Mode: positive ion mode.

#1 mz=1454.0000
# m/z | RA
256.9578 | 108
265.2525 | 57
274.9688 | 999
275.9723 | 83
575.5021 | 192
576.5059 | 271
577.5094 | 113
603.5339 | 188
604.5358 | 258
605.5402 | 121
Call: Best ion formula, uncertain: C79H146NaO17P2+. What was isolated is the M+2 isotope of that ion. tR 66.8 min.

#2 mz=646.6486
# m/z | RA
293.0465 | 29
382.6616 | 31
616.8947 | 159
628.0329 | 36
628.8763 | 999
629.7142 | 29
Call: Reads as inorganic or metal-containing ion. Confidence 0.80. tR 66.7 min.

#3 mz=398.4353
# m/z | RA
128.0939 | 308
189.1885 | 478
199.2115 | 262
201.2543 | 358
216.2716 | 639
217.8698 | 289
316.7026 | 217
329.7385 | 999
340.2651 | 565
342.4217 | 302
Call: The ion is C26H56NO+. A better scan would help confirm this. Some main peaks are unassigned, so the spectrum may be mixed. tR 66.7 min.

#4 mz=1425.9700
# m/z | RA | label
95.0855 | 148 | C7H11+
109.1014 | 92 | C8H13+
121.1012 | 88 | C9H13+
135.1166 | 97 | C10H15+
176.9921 | 116 | C3H7NaO5P+
256.9587 | 177 | C3H8NaO8P2+
274.9690 | 999 | 
575.5016 | 139 | 
576.5078 | 90 | 
577.5140 | 87 | 
Call: A weak lead: CL 68:3, C77H144O17P2, [M+Na]+. Confidence 0.55. tR 66.7 min.

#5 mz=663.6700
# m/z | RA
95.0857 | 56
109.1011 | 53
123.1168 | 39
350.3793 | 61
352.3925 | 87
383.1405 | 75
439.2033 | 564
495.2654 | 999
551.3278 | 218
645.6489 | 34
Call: Reads as inorganic or metal-containing ion. A better scan would help confirm this. Confidence 0.78. tR 66.7 min.

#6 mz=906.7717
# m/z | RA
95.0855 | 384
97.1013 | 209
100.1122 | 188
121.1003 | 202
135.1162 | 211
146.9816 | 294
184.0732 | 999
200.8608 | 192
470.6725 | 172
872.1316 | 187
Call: Reads as siloxane background ion. A better scan would help confirm this. Confidence 0.93. tR 66.5 min.

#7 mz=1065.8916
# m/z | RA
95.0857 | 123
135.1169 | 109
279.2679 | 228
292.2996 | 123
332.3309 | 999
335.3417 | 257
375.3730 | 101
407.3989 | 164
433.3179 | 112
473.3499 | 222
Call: Small ions: 135.1169 C10H15+, 95.0857 C7H11+. No confident formula. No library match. tR 66.9 min.

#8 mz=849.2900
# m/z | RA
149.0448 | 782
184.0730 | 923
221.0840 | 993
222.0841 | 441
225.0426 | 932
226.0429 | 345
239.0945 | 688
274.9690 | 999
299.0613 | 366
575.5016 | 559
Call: No confident formula. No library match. tR 66.8 min.

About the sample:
Sample origin: Homo sapiens
Acquired on: LTQ Orbitrap Velos
Method: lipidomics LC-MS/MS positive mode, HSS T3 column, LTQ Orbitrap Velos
Time: 12 h
Material: primary human airway epithelial cells
Treatment: mock infection
Study: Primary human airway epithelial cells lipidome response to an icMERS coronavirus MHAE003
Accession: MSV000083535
